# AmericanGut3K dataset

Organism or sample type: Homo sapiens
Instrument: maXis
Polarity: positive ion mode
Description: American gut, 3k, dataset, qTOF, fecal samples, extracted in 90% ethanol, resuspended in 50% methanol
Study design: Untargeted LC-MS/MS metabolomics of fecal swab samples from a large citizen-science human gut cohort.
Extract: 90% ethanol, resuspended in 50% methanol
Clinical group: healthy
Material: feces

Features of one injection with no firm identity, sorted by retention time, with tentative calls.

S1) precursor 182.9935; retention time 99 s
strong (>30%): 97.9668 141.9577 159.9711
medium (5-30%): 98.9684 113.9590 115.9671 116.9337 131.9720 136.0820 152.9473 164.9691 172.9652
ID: Likely inorganic or metal-containing ion. Confidence 0.80.

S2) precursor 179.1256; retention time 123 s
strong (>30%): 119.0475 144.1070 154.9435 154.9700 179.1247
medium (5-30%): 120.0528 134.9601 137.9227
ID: Best ion formula, uncertain: C11H16NO+. The selected precursor is its M+1 isotope peak.

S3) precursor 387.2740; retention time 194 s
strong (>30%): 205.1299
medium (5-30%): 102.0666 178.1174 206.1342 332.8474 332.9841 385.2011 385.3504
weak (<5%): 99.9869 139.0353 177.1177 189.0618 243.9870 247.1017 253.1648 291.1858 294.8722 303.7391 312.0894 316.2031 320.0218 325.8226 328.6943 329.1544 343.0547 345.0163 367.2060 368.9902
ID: Best ion formula, uncertain: C20H36N4NaO2+. A better scan would help confirm this. Confidence 0.72.

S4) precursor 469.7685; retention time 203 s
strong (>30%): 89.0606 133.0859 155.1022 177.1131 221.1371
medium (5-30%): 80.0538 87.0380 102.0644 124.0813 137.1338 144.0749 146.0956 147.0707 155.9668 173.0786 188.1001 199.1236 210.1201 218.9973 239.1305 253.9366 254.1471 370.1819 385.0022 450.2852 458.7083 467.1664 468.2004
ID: By mass alone: 146.0956 C10H12N+, 133.0859 C6H13O3+. Possible markers: 133.0859 (polyethylene glycol unit).

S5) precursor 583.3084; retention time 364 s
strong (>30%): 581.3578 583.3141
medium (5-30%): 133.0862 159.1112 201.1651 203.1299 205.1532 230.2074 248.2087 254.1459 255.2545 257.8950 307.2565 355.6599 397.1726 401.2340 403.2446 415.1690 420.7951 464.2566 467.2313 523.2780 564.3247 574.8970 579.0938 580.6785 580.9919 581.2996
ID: Neutral losses: C6H12O6 to 403.2446. By mass alone: 133.0862 C6H13O3+. Possible markers: 133.0862 (polyethylene glycol unit).

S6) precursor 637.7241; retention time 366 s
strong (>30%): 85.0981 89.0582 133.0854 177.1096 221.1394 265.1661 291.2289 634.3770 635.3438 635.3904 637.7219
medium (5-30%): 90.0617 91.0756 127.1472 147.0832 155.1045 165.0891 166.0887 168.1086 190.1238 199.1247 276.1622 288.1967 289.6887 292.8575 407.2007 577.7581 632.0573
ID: By mass alone: 127.1472 C9H19+, 91.0756 C4H11O2+.

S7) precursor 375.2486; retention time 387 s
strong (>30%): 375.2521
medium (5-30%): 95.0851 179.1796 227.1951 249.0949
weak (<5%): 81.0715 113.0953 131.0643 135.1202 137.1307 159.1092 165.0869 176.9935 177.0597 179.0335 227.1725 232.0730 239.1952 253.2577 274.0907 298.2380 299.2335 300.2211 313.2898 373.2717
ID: Best ion formula, uncertain: C21H36NaO4+. A better scan would help confirm this.

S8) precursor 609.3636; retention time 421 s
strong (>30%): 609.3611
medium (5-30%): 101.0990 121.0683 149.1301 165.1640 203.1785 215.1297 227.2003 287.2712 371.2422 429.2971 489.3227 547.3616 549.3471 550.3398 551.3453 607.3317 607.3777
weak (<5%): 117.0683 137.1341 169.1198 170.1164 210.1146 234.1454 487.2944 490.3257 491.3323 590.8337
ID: Neutral losses: C6H12O6 to 429.2971. By mass alone: 165.1640 C12H21+.

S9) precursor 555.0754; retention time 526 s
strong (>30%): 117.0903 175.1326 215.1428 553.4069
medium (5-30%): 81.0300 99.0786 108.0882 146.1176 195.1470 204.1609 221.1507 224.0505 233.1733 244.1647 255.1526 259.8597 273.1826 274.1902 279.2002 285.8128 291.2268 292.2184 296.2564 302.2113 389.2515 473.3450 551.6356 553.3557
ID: By mass alone: 146.1176 C7H16NO2+.

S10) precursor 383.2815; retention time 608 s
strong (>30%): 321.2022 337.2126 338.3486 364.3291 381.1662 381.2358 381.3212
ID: Best ion formula, uncertain: C22H39O5+. A better scan would help confirm this.
